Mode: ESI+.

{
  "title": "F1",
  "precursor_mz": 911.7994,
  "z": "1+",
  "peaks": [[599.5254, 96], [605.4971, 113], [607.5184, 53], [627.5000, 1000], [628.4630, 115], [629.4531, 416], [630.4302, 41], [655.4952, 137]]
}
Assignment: Ion formula C57H108NaO6+; adduct and structure open. This scan alone may not settle the call. tR 28.8 min.

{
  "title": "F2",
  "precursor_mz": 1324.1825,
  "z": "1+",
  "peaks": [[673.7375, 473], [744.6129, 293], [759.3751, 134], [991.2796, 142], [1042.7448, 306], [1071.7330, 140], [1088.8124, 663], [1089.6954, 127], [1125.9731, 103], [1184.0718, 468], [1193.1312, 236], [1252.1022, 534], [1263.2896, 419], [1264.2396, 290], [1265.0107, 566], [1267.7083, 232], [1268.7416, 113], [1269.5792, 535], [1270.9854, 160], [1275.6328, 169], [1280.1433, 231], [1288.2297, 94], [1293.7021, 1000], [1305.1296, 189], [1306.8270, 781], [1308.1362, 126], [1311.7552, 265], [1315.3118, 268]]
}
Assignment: Ion formula C90H156NaO4+; adduct and structure open. This ion alone may not settle the call. tR 28.8 min.

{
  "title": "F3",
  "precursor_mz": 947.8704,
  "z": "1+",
  "peaks": [[549.5573, 68, "C37H73O2+"], [575.5347, 188, "C33H71N2O5+"], [576.4825, 183, "C35H64N2O4+•"], [577.5898, 327, "C39H77O2+"], [578.4734, 532], [579.3817, 99], [591.6036, 77, "C40H79O2+"], [592.6013, 136, "C39H78NO2+"], [597.5031, 92], [603.4288, 240], [604.6063, 220], [605.6230, 76, "C41H81O2+"], [620.5226, 97, "C38H70NO5+"], [625.5760, 109, "C39H77O5+"], [645.7254, 101, "C46H93+"], [646.6905, 208], [647.6136, 458], [648.5427, 1000, "C39H72N2O5+•"], [649.5253, 190, "C39H71NO6+•"], [650.5626, 301], [660.7078, 114], [665.5785, 299, "C40H77N2O5+"], [673.6099, 339], [674.6773, 656, "C45H88NO2+"], [676.6050, 109], [889.6815, 68], [929.9587, 73], [930.8842, 263]]
}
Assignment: Ion formula probably C59H115N2O6+. This ion alone may not settle the call. tR 28.8 min.

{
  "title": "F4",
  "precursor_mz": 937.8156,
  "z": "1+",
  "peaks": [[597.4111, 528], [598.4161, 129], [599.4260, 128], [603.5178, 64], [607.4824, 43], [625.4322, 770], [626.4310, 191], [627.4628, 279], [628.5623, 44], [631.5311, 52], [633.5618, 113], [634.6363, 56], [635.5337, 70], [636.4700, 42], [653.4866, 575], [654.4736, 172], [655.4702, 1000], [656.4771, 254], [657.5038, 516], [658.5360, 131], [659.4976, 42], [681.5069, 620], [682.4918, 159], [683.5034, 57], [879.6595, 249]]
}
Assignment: Ion formula C59H110NaO6+; adduct and structure open. This ion alone may not settle the call. tR 28.9 min.

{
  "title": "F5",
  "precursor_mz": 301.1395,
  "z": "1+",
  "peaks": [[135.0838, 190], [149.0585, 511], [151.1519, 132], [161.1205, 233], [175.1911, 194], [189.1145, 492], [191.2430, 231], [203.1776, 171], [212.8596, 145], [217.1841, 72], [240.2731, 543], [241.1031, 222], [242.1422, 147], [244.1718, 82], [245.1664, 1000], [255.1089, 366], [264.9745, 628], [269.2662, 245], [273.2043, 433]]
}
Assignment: Ion formula probably C16H22NaO4+. This scan alone may not settle the call. tR 28.9 min.

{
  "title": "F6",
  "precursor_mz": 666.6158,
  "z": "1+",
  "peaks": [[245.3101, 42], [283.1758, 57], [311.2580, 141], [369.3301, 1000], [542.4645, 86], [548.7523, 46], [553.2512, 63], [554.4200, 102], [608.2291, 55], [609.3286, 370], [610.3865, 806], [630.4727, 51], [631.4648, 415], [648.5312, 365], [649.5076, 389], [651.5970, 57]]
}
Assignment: Ion formula probably C45H80NO2+. This scan alone may not settle the call. Some main peaks are unassigned, so the spectrum may be mixed. tR 29.1 min.

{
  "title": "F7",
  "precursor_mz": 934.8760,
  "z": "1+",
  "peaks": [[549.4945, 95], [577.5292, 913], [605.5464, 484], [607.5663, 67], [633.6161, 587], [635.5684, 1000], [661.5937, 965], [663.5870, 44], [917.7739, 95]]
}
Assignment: Ion formula C59H116NO6+; adduct and structure open. tR 29.2 min.

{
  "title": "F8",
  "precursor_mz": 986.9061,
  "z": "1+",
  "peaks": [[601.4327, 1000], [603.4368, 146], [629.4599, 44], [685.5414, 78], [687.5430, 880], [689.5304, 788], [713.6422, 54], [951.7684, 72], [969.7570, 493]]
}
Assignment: Ion formula probably C63H120NO6+. Some main peaks are unassigned, so the spectrum may be mixed. tR 29.2 min.

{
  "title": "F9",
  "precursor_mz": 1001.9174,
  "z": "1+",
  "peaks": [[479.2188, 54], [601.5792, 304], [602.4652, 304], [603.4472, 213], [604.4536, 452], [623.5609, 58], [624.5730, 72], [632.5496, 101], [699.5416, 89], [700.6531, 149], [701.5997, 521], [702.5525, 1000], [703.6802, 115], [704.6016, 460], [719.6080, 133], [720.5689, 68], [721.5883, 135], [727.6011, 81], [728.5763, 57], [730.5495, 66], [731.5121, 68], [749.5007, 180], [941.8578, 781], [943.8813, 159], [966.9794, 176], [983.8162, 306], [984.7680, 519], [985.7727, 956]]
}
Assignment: Ion formula C63H121N2O6+; adduct and structure open. This ion alone may not settle the call. tR 29.3 min.

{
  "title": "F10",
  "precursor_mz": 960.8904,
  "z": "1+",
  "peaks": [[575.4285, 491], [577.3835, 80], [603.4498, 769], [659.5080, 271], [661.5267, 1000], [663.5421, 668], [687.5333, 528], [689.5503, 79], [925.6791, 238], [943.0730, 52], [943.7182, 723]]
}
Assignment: Ion formula probably C61H118NO6+. Some main peaks are unassigned, so the spectrum may be mixed. tR 29.3 min.

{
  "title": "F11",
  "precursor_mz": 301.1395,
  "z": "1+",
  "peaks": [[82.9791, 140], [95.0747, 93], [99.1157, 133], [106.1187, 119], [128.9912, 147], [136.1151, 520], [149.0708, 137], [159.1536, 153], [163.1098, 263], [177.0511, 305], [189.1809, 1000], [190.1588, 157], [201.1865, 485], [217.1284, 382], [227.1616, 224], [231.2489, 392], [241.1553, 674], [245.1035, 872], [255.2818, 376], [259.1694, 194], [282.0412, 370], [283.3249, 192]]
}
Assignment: Ion formula probably C16H22NaO4+. This scan alone may not settle the call. tR 29.3 min.

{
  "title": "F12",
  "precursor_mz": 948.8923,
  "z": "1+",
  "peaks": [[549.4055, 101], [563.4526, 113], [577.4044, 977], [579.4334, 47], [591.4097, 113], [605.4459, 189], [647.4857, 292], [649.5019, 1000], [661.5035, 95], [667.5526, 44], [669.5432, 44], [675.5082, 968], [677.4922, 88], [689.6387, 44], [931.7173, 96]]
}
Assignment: Ion formula probably C60H118NO6+. Some main peaks are unassigned, so the spectrum may be mixed. tR 29.5 min.

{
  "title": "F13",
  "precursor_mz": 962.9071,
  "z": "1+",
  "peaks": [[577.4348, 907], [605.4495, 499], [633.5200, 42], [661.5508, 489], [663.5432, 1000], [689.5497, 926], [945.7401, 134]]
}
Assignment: Ion formula probably C61H120NO6+. Some main peaks are unassigned, so the spectrum may be mixed. tR 29.7 min.

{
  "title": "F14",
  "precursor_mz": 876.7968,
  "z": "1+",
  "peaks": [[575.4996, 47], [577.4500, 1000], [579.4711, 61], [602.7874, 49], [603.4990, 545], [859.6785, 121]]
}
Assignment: Ion formula C55H106NO6+; adduct and structure open. This scan alone may not settle the call. Some main peaks are unassigned, so the spectrum may be mixed. tR 29.8 min.

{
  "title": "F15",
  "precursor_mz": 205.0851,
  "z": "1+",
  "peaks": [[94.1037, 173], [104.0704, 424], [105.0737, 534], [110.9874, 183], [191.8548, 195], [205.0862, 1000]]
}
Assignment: Ion formula C12H13O3+; adduct and structure open. This scan alone may not settle the call. tR 29.9 min.

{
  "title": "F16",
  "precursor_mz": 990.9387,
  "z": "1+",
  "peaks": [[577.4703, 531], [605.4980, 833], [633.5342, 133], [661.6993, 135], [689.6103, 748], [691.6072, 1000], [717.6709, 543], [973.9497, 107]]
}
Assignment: Ion formula C63H124NO6+; adduct and structure open. Some main peaks are unassigned, so the spectrum may be mixed. tR 30.3 min.

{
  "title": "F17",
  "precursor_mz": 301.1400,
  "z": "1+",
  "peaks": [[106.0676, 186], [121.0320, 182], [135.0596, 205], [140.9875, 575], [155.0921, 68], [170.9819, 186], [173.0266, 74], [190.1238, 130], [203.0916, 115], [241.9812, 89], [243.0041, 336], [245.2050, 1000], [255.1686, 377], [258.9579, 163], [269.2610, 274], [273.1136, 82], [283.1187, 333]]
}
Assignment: Ion formula probably C16H22NaO4+. This scan alone may not settle the call. tR 30.3 min.

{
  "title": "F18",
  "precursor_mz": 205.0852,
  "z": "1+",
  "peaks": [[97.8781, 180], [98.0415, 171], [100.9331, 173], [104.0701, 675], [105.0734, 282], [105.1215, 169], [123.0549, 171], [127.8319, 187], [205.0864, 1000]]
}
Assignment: Ion formula probably C12H13O3+. This scan alone may not settle the call. tR 30.4 min.

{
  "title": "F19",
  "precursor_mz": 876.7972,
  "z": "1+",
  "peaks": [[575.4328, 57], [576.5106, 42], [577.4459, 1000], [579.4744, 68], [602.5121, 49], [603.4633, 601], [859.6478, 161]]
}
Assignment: Ion formula C55H106NO6+; adduct and structure open. This scan alone may not settle the call. Some main peaks are unassigned, so the spectrum may be mixed. tR 30.5 min.

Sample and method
Instrument: LTQ Velos ETD
Sample: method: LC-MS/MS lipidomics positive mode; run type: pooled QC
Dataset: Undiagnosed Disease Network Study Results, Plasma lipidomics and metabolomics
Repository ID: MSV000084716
